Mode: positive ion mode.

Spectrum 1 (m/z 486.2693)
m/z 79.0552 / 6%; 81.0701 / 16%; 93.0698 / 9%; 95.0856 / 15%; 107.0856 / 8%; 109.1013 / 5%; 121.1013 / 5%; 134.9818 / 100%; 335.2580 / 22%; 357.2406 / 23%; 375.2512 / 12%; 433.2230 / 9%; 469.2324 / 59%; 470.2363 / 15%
Best ion formula, uncertain: C24H40NO9+. A better scan would help confirm this. It comes off at 4.5 min.

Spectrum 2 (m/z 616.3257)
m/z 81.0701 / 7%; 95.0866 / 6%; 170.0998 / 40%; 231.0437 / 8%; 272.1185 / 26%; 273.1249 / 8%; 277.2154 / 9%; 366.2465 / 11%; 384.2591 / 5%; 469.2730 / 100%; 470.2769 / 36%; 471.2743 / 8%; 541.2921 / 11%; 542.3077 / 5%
Precursor loses C2H5NO2 to 541.2921. Small ions: 81.0701 C6H9+. It comes off at 4.5 min.

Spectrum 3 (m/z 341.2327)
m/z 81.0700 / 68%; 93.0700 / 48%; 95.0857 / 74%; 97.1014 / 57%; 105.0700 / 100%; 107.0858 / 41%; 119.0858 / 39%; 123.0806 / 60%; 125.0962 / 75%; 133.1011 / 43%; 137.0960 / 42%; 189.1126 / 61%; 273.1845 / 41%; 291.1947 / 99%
Tentative formulas, best first: C19H33O5+ (92% of fragment height). If C19H33O5+: assigned ions: 291.1947 C18H27O3+, 273.1845 C18H25O2+, 189.1126 C9H17O4+, 137.0960 C9H13O+, 133.1011 C10H13+, 125.0962 C8H13O+, 123.0806 C8H11O+, 119.0858 C9H11+, 107.0858 C8H11+, 105.0700 C8H9+, 97.1014 C7H13+, 95.0857 C7H11+, 93.0700 C7H9+, 81.0700 C6H9+. It comes off at 4.5 min.

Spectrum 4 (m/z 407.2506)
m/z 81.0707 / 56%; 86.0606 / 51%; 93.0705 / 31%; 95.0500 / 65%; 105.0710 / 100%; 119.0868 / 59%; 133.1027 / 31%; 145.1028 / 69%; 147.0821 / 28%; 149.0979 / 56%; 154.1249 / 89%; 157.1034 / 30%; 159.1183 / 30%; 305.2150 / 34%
Small ions: 95.0500 C6H7O+, 93.0705 C7H9+, 86.0606 C4H8NO+, 81.0707 C6H9+. It comes off at 4.5 min.

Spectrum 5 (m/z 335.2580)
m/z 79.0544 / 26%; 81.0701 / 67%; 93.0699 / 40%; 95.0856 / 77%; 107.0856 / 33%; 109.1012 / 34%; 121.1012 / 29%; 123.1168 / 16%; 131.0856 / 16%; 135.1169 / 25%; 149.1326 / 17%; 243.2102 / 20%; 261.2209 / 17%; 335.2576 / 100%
A weak lead: MG 18:3, C21H36O4, [M+H-H2O]+. (p = 0.69). It comes off at 4.5 min.
Assigned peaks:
335.2576 precursor
261.2209 C18H29O+ (loss of C3H6O2)
243.2102 C18H27+ (loss of C3H8O3)
149.1326 C11H17+
135.1169 C10H15+
131.0856 C10H11+
123.1168 C9H15+
109.1012 C8H13+
107.0856 C8H11+
95.0856 C7H11+
93.0699 C7H9+
81.0701 C6H9+
79.0544 C6H7+

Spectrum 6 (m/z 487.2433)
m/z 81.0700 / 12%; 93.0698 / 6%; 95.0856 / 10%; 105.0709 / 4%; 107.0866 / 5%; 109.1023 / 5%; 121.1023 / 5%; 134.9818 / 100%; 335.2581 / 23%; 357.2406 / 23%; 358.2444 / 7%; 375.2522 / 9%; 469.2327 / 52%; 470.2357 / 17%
Best ion formula, uncertain: C22H41NaO8P+. (p = 0.59). It comes off at 4.5 min.
Assigned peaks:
469.2327 C22H39NaO7P+ (loss of H2O)
375.2522 C21H36NaO4+
335.2581 C21H35O3+
134.9818 CH5NaO4P+
105.0709 C8H9+
95.0856 C7H11+
93.0698 C7H9+
81.0700 C6H9+

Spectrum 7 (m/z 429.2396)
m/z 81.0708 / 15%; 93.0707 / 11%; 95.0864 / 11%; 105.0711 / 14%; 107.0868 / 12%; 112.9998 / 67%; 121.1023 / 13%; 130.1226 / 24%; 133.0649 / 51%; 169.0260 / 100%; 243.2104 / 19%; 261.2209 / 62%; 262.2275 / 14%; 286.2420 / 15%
Best ion formula, uncertain: C27H34NaO3+. This ion alone may not settle the call. (p = 0.61). It comes off at 4.5 min.
Assigned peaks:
261.2209 C18H29O+
243.2104 C18H27+
169.0260 C9H6NaO2+
133.0649 C9H9O+
95.0864 C7H11+
93.0707 C7H9+
81.0708 C6H9+

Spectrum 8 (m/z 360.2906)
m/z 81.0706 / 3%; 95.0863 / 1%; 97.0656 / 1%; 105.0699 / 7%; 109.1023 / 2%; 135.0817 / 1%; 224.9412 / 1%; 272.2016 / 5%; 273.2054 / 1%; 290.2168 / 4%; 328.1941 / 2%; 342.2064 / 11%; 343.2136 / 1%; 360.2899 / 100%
Small ions: 105.0699 C8H9+, 97.0656 C6H9O+, 95.0863 C7H11+, 81.0706 C6H9+. It comes off at 4.5 min.

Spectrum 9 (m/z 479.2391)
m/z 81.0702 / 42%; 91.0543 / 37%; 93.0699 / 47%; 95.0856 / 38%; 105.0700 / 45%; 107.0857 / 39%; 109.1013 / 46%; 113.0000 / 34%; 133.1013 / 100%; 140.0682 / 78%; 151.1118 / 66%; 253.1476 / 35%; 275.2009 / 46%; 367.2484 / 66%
Small ions: 133.1013 C10H13+, 109.1013 C8H13+, 107.0857 C8H11+, 105.0700 C8H9+, 95.0856 C7H11+, 93.0699 C7H9+, 91.0543 C7H7+, 81.0702 C6H9+. It comes off at 4.5 min.

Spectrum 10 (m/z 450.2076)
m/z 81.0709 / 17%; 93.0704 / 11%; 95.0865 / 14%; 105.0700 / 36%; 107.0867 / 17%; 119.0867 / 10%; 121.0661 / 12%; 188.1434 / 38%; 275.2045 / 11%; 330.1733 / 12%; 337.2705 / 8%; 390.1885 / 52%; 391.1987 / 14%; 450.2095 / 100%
Small ions: 105.0700 C8H9+, 95.0865 C7H11+, 93.0704 C7H9+, 81.0709 C6H9+. It comes off at 4.5 min.

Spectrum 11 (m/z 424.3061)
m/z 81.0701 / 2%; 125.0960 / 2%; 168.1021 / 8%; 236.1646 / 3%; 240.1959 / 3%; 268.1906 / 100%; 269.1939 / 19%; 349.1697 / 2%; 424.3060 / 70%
Tentative formulas, best first: C24H42NO5+ (71% of fragment height). If C24H42NO5+: fragment formulas: 268.1906 C15H26NO3+, 168.1021 C9H14NO2+. It comes off at 4.5 min.

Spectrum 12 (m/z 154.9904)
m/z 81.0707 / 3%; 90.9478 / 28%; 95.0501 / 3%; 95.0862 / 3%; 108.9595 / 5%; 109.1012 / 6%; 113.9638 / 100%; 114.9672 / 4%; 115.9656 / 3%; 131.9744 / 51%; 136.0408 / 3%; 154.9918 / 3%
Probably not a sample metabolite as such: iron adduct ion, FeC4H7N2O+. (p = 0.92). It comes off at 4.5 min.

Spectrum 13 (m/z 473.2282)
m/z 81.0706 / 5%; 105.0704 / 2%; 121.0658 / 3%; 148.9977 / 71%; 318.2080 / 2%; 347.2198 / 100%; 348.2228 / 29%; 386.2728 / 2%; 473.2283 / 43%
Best ion formula, uncertain: C21H39NaO8P+. (p = 0.51). It comes off at 4.5 min.
Candidates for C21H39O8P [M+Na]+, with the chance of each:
CCC=CCCCCCCCC(=O)OC(COC(=O)CCC)COP(=O)(O)OCC 0.10
not listed 0.90
Assigned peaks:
473.2283 precursor
347.2198 C19H32NaO4+
148.9977 C2H7NaO4P+
81.0706 C6H9+

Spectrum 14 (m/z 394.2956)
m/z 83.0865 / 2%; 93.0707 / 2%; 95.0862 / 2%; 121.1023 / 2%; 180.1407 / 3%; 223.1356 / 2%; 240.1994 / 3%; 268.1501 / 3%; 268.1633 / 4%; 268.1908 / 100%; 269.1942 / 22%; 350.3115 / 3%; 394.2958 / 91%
Best ion formula, uncertain: C23H40NO4+. A better scan would help confirm this. (p = 0.81). It comes off at 4.5 min.
Assigned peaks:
394.2958 precursor
268.1908 C15H26NO3+

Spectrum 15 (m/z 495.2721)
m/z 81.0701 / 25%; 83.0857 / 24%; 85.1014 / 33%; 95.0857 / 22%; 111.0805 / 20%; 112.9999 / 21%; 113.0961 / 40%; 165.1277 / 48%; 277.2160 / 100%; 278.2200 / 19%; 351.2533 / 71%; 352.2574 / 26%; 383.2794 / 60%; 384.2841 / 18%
Small ions: 165.1277 C11H17O+, 95.0857 C7H11+, 85.1014 C6H13+, 83.0857 C6H11+, 81.0701 C6H9+. It comes off at 4.5 min.

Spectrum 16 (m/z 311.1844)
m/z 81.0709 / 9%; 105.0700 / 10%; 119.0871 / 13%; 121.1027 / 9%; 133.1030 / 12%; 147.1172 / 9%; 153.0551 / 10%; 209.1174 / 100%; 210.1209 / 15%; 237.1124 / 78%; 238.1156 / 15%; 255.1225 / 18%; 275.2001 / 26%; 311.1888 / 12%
Ion C17H27O5+, likely [M+H]+ of C17H26O5; structure open. (p = 0.85). It comes off at 4.6 min.
Assigned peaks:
311.1888 precursor
255.1225 C13H19O5+ (loss of C4H8)
237.1124 C13H17O4+ (loss of C4H10O)
209.1174 C12H17O3+
153.0551 C8H9O3+
147.1172 C11H15+
105.0700 C8H9+

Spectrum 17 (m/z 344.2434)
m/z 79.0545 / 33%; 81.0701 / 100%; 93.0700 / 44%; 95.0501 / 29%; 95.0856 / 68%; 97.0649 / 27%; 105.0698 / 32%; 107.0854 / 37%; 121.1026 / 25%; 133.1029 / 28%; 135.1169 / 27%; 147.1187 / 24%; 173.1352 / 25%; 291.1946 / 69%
Ion C18H34NO5+, likely [M+NH4]+ of C18H30O5; structure open. (p = 0.88). It comes off at 4.6 min.
Assigned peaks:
291.1946 C18H27O3+ (loss of 2 H2O + NH3)
135.1169 C10H15+
107.0854 C8H11+
105.0698 C8H9+
97.0649 C6H9O+
95.0856 C7H11+
95.0501 C6H7O+
93.0700 C7H9+
81.0701 C6H9+
79.0545 C6H7+

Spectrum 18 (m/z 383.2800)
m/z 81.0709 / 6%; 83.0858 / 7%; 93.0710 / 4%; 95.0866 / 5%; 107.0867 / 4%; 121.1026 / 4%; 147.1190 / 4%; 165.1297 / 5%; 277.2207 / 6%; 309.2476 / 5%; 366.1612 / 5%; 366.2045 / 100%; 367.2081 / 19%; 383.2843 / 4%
Ion formula C22H39O5+; adduct and structure open. A better scan would help confirm this. Some main peaks are unassigned, so the spectrum may be mixed. It comes off at 4.6 min.

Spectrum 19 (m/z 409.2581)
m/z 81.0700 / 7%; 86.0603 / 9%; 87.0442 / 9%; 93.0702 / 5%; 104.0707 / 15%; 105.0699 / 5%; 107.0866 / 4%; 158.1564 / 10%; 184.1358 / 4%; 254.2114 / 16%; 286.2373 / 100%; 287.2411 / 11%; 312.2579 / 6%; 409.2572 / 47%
Best ion formula, uncertain: C23H37O6+. A better scan would help confirm this. It comes off at 4.6 min.

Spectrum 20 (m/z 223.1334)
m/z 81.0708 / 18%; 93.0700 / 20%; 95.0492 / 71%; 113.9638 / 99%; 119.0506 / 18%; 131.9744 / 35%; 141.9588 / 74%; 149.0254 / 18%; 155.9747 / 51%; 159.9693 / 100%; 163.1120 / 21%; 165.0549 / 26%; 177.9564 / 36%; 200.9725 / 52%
Ion formula C13H19O3+; adduct and structure open. May be an in-source fragment. Some main peaks are unassigned, so the spectrum may be mixed. It comes off at 4.6 min.

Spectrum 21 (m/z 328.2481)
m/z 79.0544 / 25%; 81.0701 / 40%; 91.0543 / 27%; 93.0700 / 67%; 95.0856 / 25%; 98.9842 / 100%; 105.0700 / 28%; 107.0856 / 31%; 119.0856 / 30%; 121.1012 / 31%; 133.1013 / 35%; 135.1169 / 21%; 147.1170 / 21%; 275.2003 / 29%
Ion C18H34NO4+, likely [M+NH4]+ of C18H30O4; structure open. (p = 0.94). It comes off at 4.6 min.
Assigned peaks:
275.2003 C18H27O2+ (loss of 2 H2O + NH3)
147.1170 C11H15+
135.1169 C10H15+
133.1013 C10H13+
119.0856 C9H11+
107.0856 C8H11+
105.0700 C8H9+
95.0856 C7H11+
93.0700 C7H9+
91.0543 C7H7+
81.0701 C6H9+
79.0544 C6H7+

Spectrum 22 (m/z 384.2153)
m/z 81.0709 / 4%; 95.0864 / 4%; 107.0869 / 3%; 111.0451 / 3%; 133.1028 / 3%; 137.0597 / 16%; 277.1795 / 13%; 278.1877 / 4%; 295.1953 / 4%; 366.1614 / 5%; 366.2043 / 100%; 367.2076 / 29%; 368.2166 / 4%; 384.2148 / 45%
Ion C21H31NNaO4+, likely [M+Na]+ of C21H31NO4; structure open. A better scan would help confirm this. (p = 0.73). It comes off at 4.6 min.
Assigned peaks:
384.2148 precursor
366.2043 C21H29NNaO3+ (loss of H2O)
277.1795 C17H25O3+
137.0597 C8H9O2+
95.0864 C7H11+

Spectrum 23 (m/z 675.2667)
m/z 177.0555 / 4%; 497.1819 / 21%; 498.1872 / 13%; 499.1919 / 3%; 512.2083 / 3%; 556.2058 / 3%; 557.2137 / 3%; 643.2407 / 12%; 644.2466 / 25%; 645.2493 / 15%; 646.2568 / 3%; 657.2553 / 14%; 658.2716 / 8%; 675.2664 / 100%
Tentative formulas, best first: C32H40FN4O11+ (86% of fragment height); C38H40N2NaO8+ (83% of fragment height). If right, neutral C32H39FN4O11, [M+H]+. If C32H40FN4O11+: peaks explained: 657.2553 C32H38FN4O10+, 643.2407 C31H36FN4O10+. Precursor loses H2O to 657.2553, CH4O to 643.2407. It comes off at 4.6 min.

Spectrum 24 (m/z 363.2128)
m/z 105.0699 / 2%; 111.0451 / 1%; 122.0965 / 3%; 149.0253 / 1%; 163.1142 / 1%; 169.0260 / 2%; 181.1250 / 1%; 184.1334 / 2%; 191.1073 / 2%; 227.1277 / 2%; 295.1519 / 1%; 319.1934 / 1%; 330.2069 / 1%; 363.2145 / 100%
Best ion formula, uncertain: C19H32NaO5+. A better scan would help confirm this. It comes off at 4.6 min.

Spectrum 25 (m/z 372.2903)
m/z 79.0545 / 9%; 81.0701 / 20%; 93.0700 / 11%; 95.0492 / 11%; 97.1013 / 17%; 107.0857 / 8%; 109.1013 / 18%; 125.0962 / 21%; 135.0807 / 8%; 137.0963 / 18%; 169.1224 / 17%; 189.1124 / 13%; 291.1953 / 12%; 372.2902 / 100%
Tentative formulas, best first: C24H38NO2+ (82% of fragment height). If C24H38NO2+: peaks explained: 169.1224 C10H17O2+, 137.0963 C9H13O+, 135.0807 C9H11O+, 125.0962 C8H13O+, 109.1013 C8H13+, 107.0857 C8H11+, 97.1013 C7H13+, 95.0492 C6H7O+, 93.0700 C7H9+, 81.0701 C6H9+, 79.0545 C6H7+. It comes off at 4.6 min.

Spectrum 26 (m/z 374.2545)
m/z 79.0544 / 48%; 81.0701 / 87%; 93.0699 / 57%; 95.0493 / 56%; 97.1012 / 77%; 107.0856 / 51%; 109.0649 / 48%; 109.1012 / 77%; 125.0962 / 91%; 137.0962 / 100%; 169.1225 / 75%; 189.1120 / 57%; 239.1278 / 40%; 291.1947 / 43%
Best ion formula, uncertain: C19H36NO6+. (p = 0.51). It comes off at 4.6 min.
Candidates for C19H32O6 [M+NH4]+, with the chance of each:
CCC=CCC1C=CC(C(CCCCCCCC(=O)OC)OO)OO1 0.20
CCC=CCC(OO)C1CC(C=CCCCCCCC(=O)OC)OO1 0.04
methyl 9-hydroperoxy-10,12-epidioxy-13,15-octadecadienoate, CCC=CC=CC1CC(C(CCCCCCCC(=O)OC)OO)OO1 0.03
not listed 0.73
Assigned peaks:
291.1947 C18H27O3+ (loss of CH9NO3)
189.1120 C9H17O4+
169.1225 C10H17O2+
137.0962 C9H13O+
125.0962 C8H13O+
109.1012 C8H13+
109.0649 C7H9O+
107.0856 C8H11+
97.1012 C7H13+
95.0493 C6H7O+
93.0699 C7H9+
81.0701 C6H9+
79.0544 C6H7+

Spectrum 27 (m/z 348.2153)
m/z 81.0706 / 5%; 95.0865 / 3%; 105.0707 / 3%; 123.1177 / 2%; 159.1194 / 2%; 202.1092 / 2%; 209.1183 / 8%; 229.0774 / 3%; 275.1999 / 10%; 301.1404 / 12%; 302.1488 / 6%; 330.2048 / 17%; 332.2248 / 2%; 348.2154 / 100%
Best ion formula, uncertain: C18H31NNaO4+. A better scan would help confirm this. (p = 0.78). It comes off at 4.7 min.
Assigned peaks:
348.2154 precursor
330.2048 C18H29NNaO3+ (loss of H2O)
209.1183 C12H17O3+
123.1177 C9H15+
105.0707 C8H9+
95.0865 C7H11+
81.0706 C6H9+

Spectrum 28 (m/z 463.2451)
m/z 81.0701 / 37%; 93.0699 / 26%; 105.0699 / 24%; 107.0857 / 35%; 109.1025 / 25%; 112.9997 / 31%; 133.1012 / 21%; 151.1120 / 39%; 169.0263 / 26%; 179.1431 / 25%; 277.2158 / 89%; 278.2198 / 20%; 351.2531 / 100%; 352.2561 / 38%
Small ions: 151.1120 C10H15O+, 133.1012 C10H13+, 107.0857 C8H11+, 105.0699 C8H9+, 93.0699 C7H9+, 81.0701 C6H9+. It comes off at 4.7 min.

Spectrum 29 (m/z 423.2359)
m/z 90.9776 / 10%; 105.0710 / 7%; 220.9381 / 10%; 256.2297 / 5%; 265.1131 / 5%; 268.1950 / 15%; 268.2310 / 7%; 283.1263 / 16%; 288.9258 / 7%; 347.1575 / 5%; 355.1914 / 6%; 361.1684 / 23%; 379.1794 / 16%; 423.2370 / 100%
Unassigned. It comes off at 4.7 min.

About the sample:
Sample origin: Zea mays
Mass spectrometer: Q-Exactive
Preparation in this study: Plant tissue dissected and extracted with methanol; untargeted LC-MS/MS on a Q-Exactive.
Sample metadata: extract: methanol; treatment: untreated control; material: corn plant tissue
Data set: Corn-Bacillus Interaction V
Accession: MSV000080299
